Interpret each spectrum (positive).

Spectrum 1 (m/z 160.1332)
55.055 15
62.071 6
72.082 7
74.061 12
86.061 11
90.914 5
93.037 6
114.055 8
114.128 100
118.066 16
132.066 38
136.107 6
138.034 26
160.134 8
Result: Tentative composition C8H18NO2+. May be an in-source fragment. Eluted at 6.1 min.
Fragment ions: 55.055 C4H7+ | 72.082 C4H10N+ | 74.061 C3H8NO+ | 86.061 C4H8NO+ | 114.128 C7H16N+ | 160.134 C8H18NO2+ precursor

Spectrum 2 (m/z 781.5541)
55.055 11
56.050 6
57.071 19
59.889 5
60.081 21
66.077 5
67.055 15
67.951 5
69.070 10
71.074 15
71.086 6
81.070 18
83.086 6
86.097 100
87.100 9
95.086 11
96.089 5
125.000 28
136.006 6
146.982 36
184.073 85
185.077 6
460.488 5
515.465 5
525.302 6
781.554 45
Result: Fragments with one fitting formula: 95.086 C7H11+, 86.097 C5H12N+, 83.086 C6H11+, 81.070 C6H9+, 71.086 C5H11+, 69.070 C5H9+, 67.055 C5H7+, 60.081 C3H10N+, 57.071 C4H9+, 56.050 C3H6N+, 55.055 C4H7+. Eluted at 10.4 min.

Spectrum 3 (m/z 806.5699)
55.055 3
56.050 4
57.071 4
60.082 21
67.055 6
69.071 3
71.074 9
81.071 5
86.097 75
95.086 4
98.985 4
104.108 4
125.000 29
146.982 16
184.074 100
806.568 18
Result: Probably PC 38:6, C46H80NO8P, as [M+H]+. Eluted at 14.6 min.
Fragment ions: 57.071 C4H9+ | 60.082 C3H10N+ | 67.055 C5H7+ | 81.071 C6H9+ | 86.097 C5H12N+ | 98.985 H4O4P+ | 125.000 C2H6O4P+ | 184.074 C5H15NO4P+ | 806.568 C46H81NO8P+ precursor

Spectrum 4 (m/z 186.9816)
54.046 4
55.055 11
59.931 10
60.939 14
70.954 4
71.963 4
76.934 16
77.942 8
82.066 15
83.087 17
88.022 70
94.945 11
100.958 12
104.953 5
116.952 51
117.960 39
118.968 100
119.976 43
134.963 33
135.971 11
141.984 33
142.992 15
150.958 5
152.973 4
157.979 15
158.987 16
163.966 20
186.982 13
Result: Likely inorganic or metal-containing ion. Eluted at 14.3 min.

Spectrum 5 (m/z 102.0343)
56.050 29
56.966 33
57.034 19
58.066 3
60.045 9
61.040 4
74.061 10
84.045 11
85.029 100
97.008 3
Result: Not annotated. Eluted at 1.6 min.

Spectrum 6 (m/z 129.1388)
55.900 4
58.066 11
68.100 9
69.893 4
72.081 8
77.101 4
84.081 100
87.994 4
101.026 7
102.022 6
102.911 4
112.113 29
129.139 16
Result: Ion C7H17N2+, likely [M+H]+ of C7H16N2; structure open. Eluted at 0.7 min.
Candidates for C7H16N2 [M+H]+, with the chance of each: 3-pyrrolidin-1-ylpropan-1-amine, NCCCN1CCCC1 (33%) | other (67%)
Fragment ions: 58.066 C3H8N+ | 72.081 C4H10N+ | 84.081 C5H10N+ | 112.113 C7H14N+ | 129.139 C7H17N2+ precursor

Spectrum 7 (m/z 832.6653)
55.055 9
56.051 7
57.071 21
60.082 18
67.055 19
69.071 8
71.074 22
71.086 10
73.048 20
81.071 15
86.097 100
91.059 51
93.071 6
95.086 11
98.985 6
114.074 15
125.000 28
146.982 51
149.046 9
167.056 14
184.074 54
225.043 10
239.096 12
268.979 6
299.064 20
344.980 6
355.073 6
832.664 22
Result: Fragments with one fitting formula: 95.086 C7H11+, 93.071 C7H9+, 86.097 C5H12N+, 81.071 C6H9+, 71.086 C5H11+, 69.071 C5H9+, 67.055 C5H7+, 60.082 C3H10N+. Eluted at 15.1 min.

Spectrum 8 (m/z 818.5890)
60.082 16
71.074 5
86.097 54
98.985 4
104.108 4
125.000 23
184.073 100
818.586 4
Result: Tentatively the lipid PC 36:2;O2 (C44H84NO10P, [M+H]+). Eluted at 11.4 min.
Fragment ions: 60.082 C3H10N+ | 86.097 C5H12N+ | 98.985 H4O4P+ | 125.000 C2H6O4P+ | 184.073 C5H15NO4P+ | 818.586 C44H85NO10P+ precursor

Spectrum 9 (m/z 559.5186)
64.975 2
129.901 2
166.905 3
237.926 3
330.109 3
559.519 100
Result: Likely inorganic or metal-containing ion. Eluted at 14.3 min.

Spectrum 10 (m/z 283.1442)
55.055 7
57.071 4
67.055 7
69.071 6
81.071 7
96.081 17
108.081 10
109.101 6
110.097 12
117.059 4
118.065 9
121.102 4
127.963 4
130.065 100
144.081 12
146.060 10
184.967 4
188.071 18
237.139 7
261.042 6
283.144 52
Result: Ion C17H19N2O2+, likely [M+H]+ of C17H18N2O2; structure open. Class: Indoles and derivatives. Eluted at 5.5 min.
Candidates for C17H18N2O2 [M+H]+, with the chance of each: 2-(2,5-dimethylpyrrol-1-yl)-3-(1H-indol-3-yl)propanoic acid, Cc1ccc(C)n1C(Cc1c[nH]c2ccccc12)C(=O)O (48%) | 2-(3,4-dimethylpyrrol-1-yl)-3-(1H-indol-3-yl)propanoic acid, Cc1cn(C(Cc2c[nH]c3ccccc23)C(=O)O)cc1C (5%) | other (47%)
Fragment ions: 55.055 C4H7+ | 67.055 C5H7+ | 69.071 C5H9+ | 81.071 C6H9+ | 96.081 C6H10N+ | 108.081 C7H10N+ | 109.101 C8H13+ | 110.097 C7H12N+ | 118.065 C8H8N+ | 130.065 C9H8N+ | 144.081 C10H10N+ | 146.060 C9H8NO+ | 188.071 C11H10NO2+ | 237.139 C16H17N2+ | 283.144 C17H19N2O2+ precursor

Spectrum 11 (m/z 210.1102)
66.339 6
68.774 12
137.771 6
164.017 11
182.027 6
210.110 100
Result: Composition C9H17NNaO3+; not identified further. This ion alone may not settle the call. Eluted at 5.1 min.

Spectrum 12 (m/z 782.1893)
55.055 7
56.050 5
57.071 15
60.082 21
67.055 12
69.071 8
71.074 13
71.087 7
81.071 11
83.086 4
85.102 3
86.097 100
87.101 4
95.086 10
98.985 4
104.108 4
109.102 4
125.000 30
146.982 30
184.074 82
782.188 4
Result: Fragments with one fitting formula: 95.086 C7H11+, 86.097 C5H12N+, 81.071 C6H9+, 71.087 C5H11+, 69.071 C5H9+, 67.055 C5H7+, 56.050 C3H6N+. Eluted at 14.4 min.

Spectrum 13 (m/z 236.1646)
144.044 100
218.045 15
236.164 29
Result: Tentative composition C14H22NO2+. This scan alone may not settle the call. Much of the strong signal is not assigned to this ion. Eluted at 5.1 min.

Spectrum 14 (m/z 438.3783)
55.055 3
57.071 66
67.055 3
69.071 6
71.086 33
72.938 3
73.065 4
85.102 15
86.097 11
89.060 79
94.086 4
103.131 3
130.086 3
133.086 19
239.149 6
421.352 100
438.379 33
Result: Ion C23H52NO6+, likely [M+NH4]+ of C23H48O6; structure open. Eluted at 13.8 min.
Candidates for C23H48O6 [M+NH4]+, with the chance of each: 2-[2-[2-[2-(2-tridecoxyethoxy)ethoxy]ethoxy]ethoxy]ethanol, CCCCCCCCCCCCCOCCOCCOCCOCCOCCO (30%) | other (70%)
Fragment ions: 57.071 C4H9+ | 69.071 C5H9+ | 71.086 C5H11+ | 85.102 C6H13+ | 438.379 C23H52NO6+ precursor

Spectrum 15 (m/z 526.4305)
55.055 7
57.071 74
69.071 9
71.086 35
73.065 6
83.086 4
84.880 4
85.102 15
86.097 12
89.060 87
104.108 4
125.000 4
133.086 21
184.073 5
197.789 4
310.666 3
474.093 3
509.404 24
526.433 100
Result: Tentatively CCCCCCCCCCCCCOCCOCCOCCOCCOCCOCCOCCO or a related isomer (C27H56O8, [M+NH4]+). Eluted at 13.7 min.
Candidates for C27H56O8 [M+NH4]+, with the chance of each: CCCCCCCCCCCCCOCCOCCOCCOCCOCCOCCOCCO (51%) | CC(C)CCCCCCCCCCOCCOCCOCCOCCOCCOCCOCCO (10%) | other (39%)
Fragment ions: 55.055 C4H7+ | 57.071 C4H9+ | 69.071 C5H9+ | 71.086 C5H11+ | 73.065 C4H9O+ | 83.086 C6H11+ | 85.102 C6H13+ | 526.433 C27H60NO8+ precursor

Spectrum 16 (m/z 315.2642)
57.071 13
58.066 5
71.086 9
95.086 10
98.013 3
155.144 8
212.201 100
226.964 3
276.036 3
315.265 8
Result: Tentatively 2-[3-(decanoylamino)propyl-dimethylazaniumyl]acetate, CCCCCCCCCC(=O)NCCC[N+](C)(C)CC(=O)[O-] (C17H34N2O3, [M+H]+). Class: Carboxylic acids and derivatives. Eluted at 6.2 min.
Candidates for C17H34N2O3 [M+H]+, with the chance of each: 2-[3-(decanoylamino)propyl-dimethylazaniumyl]acetate, CCCCCCCCCC(=O)NCCC[N+](C)(C)CC(=O)[O-] (66%) | other (34%)
Fragment ions: 57.071 C4H9+ | 58.066 C3H8N+ | 71.086 C5H11+ | 95.086 C7H11+ | 155.144 C10H19O+ | 212.201 C13H26NO+ | 315.265 C17H35N2O3+ precursor

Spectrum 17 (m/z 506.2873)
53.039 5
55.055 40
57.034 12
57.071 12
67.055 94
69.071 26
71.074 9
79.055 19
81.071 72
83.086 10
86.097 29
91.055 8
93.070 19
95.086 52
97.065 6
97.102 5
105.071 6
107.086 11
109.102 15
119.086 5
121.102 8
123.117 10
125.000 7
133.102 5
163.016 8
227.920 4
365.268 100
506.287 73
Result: Tentative composition C24H45NO8P+. Eluted at 10.5 min.
Fragment ions: 53.039 C4H5+ | 55.055 C4H7+ | 57.034 C3H5O+ | 57.071 C4H9+ | 67.055 C5H7+ | 69.071 C5H9+ | 79.055 C6H7+ | 81.071 C6H9+ | 83.086 C6H11+ | 86.097 C5H12N+ | 91.055 C7H7+ | 93.070 C7H9+ | 95.086 C7H11+ | 97.065 C6H9O+ | 97.102 C7H13+ | 105.071 C8H9+ | 107.086 C8H11+ | 109.102 C8H13+ | 119.086 C9H11+ | 121.102 C9H13+ | 123.117 C9H15+ | 125.000 C2H6O4P+ | 133.102 C10H13+ | 163.016 C5H8O4P+ | 506.287 C24H45NO8P+ precursor

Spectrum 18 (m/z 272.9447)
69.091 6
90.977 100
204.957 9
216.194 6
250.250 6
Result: Likely inorganic or metal-containing ion. Eluted at 0.8 min.

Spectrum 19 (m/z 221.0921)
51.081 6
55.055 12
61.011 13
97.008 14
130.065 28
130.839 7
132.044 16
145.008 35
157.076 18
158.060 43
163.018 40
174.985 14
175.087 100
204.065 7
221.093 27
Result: Tentatively Oxindolylalanine, NC(CC1C(=O)Nc2ccccc21)C(=O)O (C11H12N2O3, [M+H]+). Eluted at 4.6 min.
Candidates for C11H12N2O3 [M+H]+, with the chance of each: Oxindolylalanine, NC(CC1C(=O)Nc2ccccc21)C(=O)O (54%) | O=C(O)C1CC2c3ccccc3NOC2N1 (5%) | other (41%)
Fragment ions: 55.055 C4H7+ | 130.065 C9H8N+ | 132.044 C8H6NO+ | 157.076 C10H9N2+ | 158.060 C10H8NO+ | 175.087 C10H11N2O+ | 221.093 C11H13N2O3+ precursor

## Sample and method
Species: Mus musculus domesticus
Mass spectrometer: Q Exactive
Material: serum
Project: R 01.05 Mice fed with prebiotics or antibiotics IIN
